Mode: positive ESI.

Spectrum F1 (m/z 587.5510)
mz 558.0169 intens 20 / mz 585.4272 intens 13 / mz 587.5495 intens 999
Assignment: The ion is C36H72N2NaO2+. Another ion of the same compound would help confirm this. tR 9.4 min.

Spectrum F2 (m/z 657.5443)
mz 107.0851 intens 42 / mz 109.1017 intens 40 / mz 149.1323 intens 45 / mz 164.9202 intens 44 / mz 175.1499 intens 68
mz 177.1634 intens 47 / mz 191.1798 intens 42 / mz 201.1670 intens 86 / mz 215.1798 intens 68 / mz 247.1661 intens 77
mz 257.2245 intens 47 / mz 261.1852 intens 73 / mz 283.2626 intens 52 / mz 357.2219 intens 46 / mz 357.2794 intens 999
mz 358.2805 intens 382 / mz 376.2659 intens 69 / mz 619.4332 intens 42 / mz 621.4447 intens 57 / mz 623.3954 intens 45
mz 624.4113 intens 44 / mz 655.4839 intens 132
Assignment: Best ion formula, uncertain: C42H73O5+. This scan alone may not settle the call. tR 9.4 min.

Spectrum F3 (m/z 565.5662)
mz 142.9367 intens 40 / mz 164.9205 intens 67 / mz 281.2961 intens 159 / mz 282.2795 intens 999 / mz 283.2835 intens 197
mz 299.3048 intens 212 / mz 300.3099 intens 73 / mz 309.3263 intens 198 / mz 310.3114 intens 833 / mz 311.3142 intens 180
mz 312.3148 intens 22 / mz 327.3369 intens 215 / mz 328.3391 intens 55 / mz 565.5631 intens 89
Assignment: Best ion formula, uncertain: C36H73N2O2+. The call may need more than this one scan. tR 9.4 min.

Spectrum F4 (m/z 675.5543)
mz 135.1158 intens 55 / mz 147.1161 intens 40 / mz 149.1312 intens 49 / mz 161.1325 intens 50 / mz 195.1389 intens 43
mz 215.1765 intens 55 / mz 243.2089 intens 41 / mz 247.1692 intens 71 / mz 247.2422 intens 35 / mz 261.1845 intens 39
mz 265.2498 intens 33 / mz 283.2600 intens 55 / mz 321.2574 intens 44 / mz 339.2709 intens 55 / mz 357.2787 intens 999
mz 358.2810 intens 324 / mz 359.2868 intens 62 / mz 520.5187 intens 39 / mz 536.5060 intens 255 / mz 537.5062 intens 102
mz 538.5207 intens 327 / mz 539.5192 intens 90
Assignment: Best ion formula, uncertain: C42H75O6+. This scan alone may not settle the call. tR 9.5 min.

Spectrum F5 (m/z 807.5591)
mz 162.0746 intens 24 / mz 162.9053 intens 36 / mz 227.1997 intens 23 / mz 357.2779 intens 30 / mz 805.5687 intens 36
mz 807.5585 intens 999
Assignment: The ion is C44H80NaO11+. Another ion of the same compound would help confirm this. tR 9.5 min.

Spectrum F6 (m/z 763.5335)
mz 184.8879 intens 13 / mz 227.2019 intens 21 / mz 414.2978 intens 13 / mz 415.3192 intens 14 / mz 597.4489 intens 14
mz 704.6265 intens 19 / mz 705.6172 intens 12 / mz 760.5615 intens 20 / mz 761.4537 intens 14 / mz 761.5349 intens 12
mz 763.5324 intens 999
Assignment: The ion is C42H76NaO10+. Another ion of the same compound would help confirm this. tR 9.5 min.

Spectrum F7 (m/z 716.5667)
mz 158.0809 intens 101 [C7H12NO3+] / mz 201.1653 intens 51 / mz 227.2000 intens 748 [C14H27O2+] / mz 228.2032 intens 134 / mz 252.2680 intens 148 [C17H34N+]
mz 264.2686 intens 999 [C18H34N+] / mz 265.2724 intens 211 / mz 282.2809 intens 184 / mz 339.2672 intens 92 [C24H35O+] / mz 340.2721 intens 78
mz 414.2986 intens 278 / mz 415.3051 intens 245 [C23H43O6+] / mz 506.4977 intens 76 / mz 518.4933 intens 302 [C34H64NO2+] / mz 519.4923 intens 101 [C38H63+]
mz 520.5143 intens 73 / mz 536.5052 intens 155 / mz 537.5070 intens 85 / mz 698.5566 intens 108 [C40H76NO8+] / mz 713.4456 intens 684
mz 714.4512 intens 326 / mz 714.5493 intens 122
Assignment: Likely the lipid HexCer 34:1;O3 (C40H77NO9, [M+H]+). Estimated probability 0.83. tR 9.5 min.

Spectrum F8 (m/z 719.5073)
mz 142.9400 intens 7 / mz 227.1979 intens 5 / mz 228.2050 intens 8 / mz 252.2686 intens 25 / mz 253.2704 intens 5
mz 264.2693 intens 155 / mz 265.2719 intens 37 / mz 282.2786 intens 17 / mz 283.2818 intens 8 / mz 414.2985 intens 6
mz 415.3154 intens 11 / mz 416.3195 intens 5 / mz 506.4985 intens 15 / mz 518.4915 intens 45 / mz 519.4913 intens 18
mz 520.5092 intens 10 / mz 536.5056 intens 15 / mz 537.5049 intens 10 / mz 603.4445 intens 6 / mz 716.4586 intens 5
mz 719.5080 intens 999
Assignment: The ion is C40H72NaO9+. Another ion of the same compound would help confirm this. tR 9.5 min.

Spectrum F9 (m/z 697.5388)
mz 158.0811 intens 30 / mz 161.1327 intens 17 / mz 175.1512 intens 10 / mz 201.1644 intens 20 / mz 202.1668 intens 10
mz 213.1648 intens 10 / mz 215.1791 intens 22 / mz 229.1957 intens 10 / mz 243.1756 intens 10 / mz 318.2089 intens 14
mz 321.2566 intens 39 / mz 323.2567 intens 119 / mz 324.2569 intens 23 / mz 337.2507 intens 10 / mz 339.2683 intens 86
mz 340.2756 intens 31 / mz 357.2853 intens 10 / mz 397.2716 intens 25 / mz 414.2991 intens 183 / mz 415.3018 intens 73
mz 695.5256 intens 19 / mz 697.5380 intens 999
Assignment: Best ion formula, uncertain: C44H73O6+. Another ion of the same compound would help confirm this. tR 9.6 min.

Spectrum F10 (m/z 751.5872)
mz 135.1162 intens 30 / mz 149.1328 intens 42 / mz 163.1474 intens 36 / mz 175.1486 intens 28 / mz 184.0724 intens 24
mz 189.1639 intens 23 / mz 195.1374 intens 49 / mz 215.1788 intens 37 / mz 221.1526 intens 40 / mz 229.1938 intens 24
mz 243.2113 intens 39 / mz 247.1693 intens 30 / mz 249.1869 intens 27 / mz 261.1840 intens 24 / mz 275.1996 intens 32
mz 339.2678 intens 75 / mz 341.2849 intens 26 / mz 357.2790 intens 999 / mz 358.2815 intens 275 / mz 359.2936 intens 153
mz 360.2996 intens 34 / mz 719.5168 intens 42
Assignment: Best ion formula, uncertain: C48H79O6+. tR 9.6 min.

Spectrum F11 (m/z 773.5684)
mz 148.0038 intens 11 / mz 340.2669 intens 6 / mz 357.2768 intens 41 [C24H37O2+] / mz 358.2817 intens 28 / mz 359.2917 intens 13 [C22H40NaO2+]
mz 360.3013 intens 10 [C24H40O2+•] / mz 397.2689 intens 16 [C24H38NaO3+] / mz 415.2839 intens 99 [C26H39O4+] / mz 416.2869 intens 30 / mz 433.2946 intens 9 [C26H41O5+]
mz 488.2734 intens 7 / mz 489.2796 intens 13 / mz 771.5591 intens 24 / mz 773.5681 intens 999 [C48H78NaO6+ (precursor)]
Assignment: Tentatively CC(CCC(=O)O)C1CCC2C3CCC4CC(OC(=O)CCC(C)C5CCC6C7CCC8CC(O)CCC8(C)C7CC(O)C56C)CCC4(C)C3CCC12C or a related isomer (C48H78O6, [M+Na]+). Another ion of the same compound would help confirm this. Estimated probability 0.50. tR 9.6 min.

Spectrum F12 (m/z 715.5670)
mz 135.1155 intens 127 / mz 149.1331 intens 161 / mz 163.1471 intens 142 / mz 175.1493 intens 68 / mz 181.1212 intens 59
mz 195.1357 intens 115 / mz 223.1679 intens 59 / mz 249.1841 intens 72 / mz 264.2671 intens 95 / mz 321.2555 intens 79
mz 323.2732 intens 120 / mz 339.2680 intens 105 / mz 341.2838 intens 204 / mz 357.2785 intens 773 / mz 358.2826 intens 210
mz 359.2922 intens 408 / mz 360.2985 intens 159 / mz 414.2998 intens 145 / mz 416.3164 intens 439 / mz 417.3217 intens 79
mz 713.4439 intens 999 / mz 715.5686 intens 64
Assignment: Small ions: 163.1471 C12H19+. Formula: undetermined. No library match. tR 9.6 min.

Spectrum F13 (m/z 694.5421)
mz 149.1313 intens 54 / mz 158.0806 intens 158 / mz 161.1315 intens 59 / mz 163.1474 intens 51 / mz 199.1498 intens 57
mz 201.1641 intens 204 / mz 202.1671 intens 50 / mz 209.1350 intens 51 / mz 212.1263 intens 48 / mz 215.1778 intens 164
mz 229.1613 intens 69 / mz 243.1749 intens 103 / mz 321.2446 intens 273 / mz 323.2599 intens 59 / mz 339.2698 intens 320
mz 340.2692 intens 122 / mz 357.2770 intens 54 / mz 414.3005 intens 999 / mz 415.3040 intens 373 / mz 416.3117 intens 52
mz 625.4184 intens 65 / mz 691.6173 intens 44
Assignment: Small ions: 163.1474 C12H19+, 161.1315 C12H17+, 158.0806 C7H12NO3+. Formula: undetermined. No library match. tR 9.6 min.

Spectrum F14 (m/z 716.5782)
mz 121.0997 intens 29 / mz 135.1166 intens 45 [C10H15+] / mz 149.1328 intens 43 [C11H17+] / mz 158.0788 intens 47 / mz 163.1473 intens 45 [C12H19+]
mz 177.1281 intens 44 / mz 215.1791 intens 31 / mz 252.1583 intens 33 / mz 265.2522 intens 40 / mz 283.2623 intens 42 [C18H35O2+]
mz 323.2738 intens 240 / mz 324.2769 intens 83 / mz 341.2836 intens 340 [C24H37O+] / mz 342.2868 intens 92 / mz 357.2788 intens 46 [C24H37O2+]
mz 359.2929 intens 41 [C24H39O2+] / mz 414.3028 intens 28 / mz 416.3159 intens 999 [C26H42NO3+] / mz 417.3191 intens 300 / mz 418.3185 intens 55
mz 713.4475 intens 170 / mz 714.4476 intens 87
Assignment: Likely formula C44H77NO6 ([M+H]+, ion C44H78NO6+). Estimated probability 0.88. tR 9.7 min.
Candidates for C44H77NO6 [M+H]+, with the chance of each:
CCCCCCC(O)CCCCCCCCCCC(=O)OC1CCC2(C)C(CCC3C2CCC2(C)C(C(C)CCC(=O)NCC(=O)O)CCC32)C1 (in silico): 17%
not listed: 83%

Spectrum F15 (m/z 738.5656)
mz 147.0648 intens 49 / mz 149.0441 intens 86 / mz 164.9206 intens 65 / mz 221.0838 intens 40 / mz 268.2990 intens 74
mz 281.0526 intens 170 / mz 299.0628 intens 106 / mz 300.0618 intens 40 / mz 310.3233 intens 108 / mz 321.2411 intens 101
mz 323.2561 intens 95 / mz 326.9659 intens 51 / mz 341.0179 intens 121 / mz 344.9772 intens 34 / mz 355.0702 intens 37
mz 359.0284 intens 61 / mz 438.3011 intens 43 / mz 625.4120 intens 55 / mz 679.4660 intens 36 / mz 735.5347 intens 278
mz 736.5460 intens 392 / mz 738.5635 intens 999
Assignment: Small ions: 149.0441 C5H9O5+, 147.0648 C6H11O4+. Formula: undetermined. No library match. tR 9.7 min.

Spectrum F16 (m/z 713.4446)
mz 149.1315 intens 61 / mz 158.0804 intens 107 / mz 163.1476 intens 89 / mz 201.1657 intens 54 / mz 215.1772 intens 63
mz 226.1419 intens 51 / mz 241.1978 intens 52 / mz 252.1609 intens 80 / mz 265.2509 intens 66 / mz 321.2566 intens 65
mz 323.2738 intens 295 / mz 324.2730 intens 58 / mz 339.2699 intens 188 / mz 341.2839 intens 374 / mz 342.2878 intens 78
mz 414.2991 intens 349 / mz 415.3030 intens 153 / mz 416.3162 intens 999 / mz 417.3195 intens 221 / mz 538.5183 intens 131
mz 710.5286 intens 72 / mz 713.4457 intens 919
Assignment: Small ions: 163.1476 C12H19+, 158.0804 C7H12NO3+, 149.1315 C11H17+. Formula: undetermined. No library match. tR 9.7 min.

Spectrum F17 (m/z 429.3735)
mz 85.1003 intens 34 / mz 121.1022 intens 43 / mz 135.0782 intens 38 / mz 137.0963 intens 66 [C9H13O+] / mz 149.0943 intens 98
mz 150.0997 intens 40 / mz 151.0739 intens 41 [C9H11O2+] / mz 163.1104 intens 168 [C11H15O+] / mz 164.1138 intens 54 / mz 165.0902 intens 999 [C10H13O2+]
mz 166.0957 intens 126 / mz 175.1140 intens 36 / mz 177.0898 intens 230 [C11H13O2+] / mz 179.1053 intens 35 / mz 187.1132 intens 40
mz 191.1068 intens 186 [C12H15O2+] / mz 201.1265 intens 69 [C14H17O+] / mz 205.1219 intens 175 [C13H17O2+] / mz 206.1295 intens 58 / mz 219.1392 intens 109
mz 247.1686 intens 69 [C16H23O2+] / mz 427.3039 intens 88
Assignment: Likely formula C29H48O2 ([M+H]+, ion C29H49O2+). Estimated probability 0.71. tR 9.7 min.
Candidates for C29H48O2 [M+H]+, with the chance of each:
C=C(C)CCCC(C)CCCC(C)CCCC1(C)CCc2c(C)c(O)c(C)c(C)c2O1: 30%
C=C(C)C(CCC(C)CCCC(C)C)CCC1(C)CCc2c(C)c(O)c(C)c(C)c2O1: 3%
not listed: 67%

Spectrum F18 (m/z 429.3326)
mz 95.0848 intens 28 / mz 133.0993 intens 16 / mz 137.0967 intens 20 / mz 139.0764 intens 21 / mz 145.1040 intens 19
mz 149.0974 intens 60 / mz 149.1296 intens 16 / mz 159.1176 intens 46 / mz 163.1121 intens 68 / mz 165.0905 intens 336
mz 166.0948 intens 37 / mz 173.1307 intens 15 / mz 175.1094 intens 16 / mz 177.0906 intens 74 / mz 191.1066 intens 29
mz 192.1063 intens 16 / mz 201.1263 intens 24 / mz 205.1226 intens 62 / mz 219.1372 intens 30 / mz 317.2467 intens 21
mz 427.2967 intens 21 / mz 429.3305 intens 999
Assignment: Small ions: 95.0848 C7H11+. Candidate ion formulas, none certain: C23H45N2O5+ (score 0.30, explains 48%). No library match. tR 9.8 min.

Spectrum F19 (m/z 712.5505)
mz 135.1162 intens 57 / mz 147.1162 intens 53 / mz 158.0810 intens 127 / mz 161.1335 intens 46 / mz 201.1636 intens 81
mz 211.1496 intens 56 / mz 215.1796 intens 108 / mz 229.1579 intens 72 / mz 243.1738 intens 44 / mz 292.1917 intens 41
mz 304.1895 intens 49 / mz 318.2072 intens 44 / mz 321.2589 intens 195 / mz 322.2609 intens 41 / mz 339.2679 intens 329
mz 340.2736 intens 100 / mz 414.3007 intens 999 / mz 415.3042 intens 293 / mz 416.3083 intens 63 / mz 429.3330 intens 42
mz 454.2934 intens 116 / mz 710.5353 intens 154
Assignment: The ion is C44H74NO6+. tR 9.8 min.

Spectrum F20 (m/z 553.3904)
mz 263.1986 intens 56 / mz 312.1738 intens 22 / mz 313.1807 intens 999 [C15H30NaO3S+] / mz 314.1847 intens 166 / mz 315.1798 intens 56
mz 550.6273 intens 23 / mz 553.3901 intens 499 [C30H58NaO5S+ (precursor)]
Assignment: Likely formula C30H58O5S ([M+Na]+, ion C30H58NaO5S+). Estimated probability 0.71. tR 9.8 min.
Candidates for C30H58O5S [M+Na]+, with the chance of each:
Didodecyl 3,3'-sulphinylbispropionate, CCCCCCCCCCCCOC(=O)CC[S+]([O-])CCC(=O)OCCCCCCCCCCCC: 37%
not listed: 63%

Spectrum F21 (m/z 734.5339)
mz 107.0817 intens 17 / mz 310.3214 intens 32 / mz 313.1802 intens 17 / mz 414.3032 intens 35 / mz 415.3084 intens 31
mz 429.3239 intens 28 / mz 436.2852 intens 19 / mz 437.2890 intens 18 [C25H41O6+] / mz 454.2932 intens 423 [C28H40NO4+] / mz 455.2966 intens 135
mz 456.2985 intens 29 / mz 476.2730 intens 49 / mz 553.3865 intens 76 / mz 564.5048 intens 25 / mz 659.5021 intens 21 [C44H67O4+]
mz 660.5063 intens 20 / mz 661.5244 intens 22 / mz 731.5010 intens 21 / mz 731.8186 intens 25 / mz 732.1488 intens 17
mz 732.5077 intens 54 / mz 734.5315 intens 999 [C44H73NNaO6+ (precursor)]
Assignment: Likely formula C44H73NO6 ([M+Na]+, ion C44H73NNaO6+). Class: Steroids and steroid derivatives. This scan alone may not settle the call. Estimated probability 0.83. tR 9.8 min.
Candidates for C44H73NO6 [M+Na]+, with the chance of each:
CCCCCC=CCC=CCCCCCCCC(=O)OC1CCC2(C)C(CCC3C2CC(O)C2(C)C(C(C)CCC(=O)NCC(=O)O)CCC32)C1: 39%
CCCCCC=CCC=CCCCCCCCC(=O)OC1CCC2(C)C(C1)CC(O)C1C2CCC2(C)C(C(C)CCC(=O)NCC(=O)O)CCC12 (in silico): 5%
not listed: 56%

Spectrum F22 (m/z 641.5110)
mz 106.0495 intens 222 [C3H8NO3+] / mz 121.0997 intens 63 / mz 145.0607 intens 436 [C5H9N2O3+] / mz 163.0699 intens 115 [C5H11N2O4+] / mz 219.2099 intens 58 [C16H27+]
mz 237.2215 intens 999 [C16H29O+] / mz 238.2240 intens 189 / mz 251.2354 intens 120 [C17H31O+] / mz 266.2496 intens 553 / mz 267.2517 intens 123
mz 280.2649 intens 76 / mz 294.2426 intens 704 [C18H32NO2+] / mz 295.2486 intens 128 / mz 312.2524 intens 196 [C18H34NO3+] / mz 313.2590 intens 58
mz 381.2757 intens 340 / mz 382.2803 intens 88 / mz 399.2870 intens 192 / mz 400.2908 intens 113 / mz 603.4271 intens 57
mz 638.5853 intens 137 / mz 639.5883 intens 119
Assignment: Likely formula C36H68N2O7 ([M+H]+, ion C36H69N2O7+). Estimated probability 0.98. tR 9.8 min.
Candidates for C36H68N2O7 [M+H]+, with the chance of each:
Topostin D (D640), CCCCCCCCCCCCCC(CC(=O)NCC(=O)NC(CO)C(=O)O)OC(=O)CCCCCCCCCCCC(C)C: 21%
CC(C)CCCCCCCCCCCC(=O)OC(CCCCCCCCCCC(C)C)CC(=O)NCC(=O)NC(CO)C(=O)O: 20%
NAGlySer 15:0/16:0, CCCCCCCCCCCCCCC(=O)OC(CCCCCCCC)CCCCCCC(=O)NCC(=O)NC(CO)C(=O)O: 13%
not listed: 46%

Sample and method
Sample origin: Homo sapiens
Mass spectrometer: maXis
Preparation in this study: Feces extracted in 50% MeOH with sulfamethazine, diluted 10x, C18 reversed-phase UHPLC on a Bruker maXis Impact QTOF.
Method: C18 RP-UHPLC, Bruker maXis Impact
Material: feces
Extract: 50% methanol
Treatment: with buffer
Clinical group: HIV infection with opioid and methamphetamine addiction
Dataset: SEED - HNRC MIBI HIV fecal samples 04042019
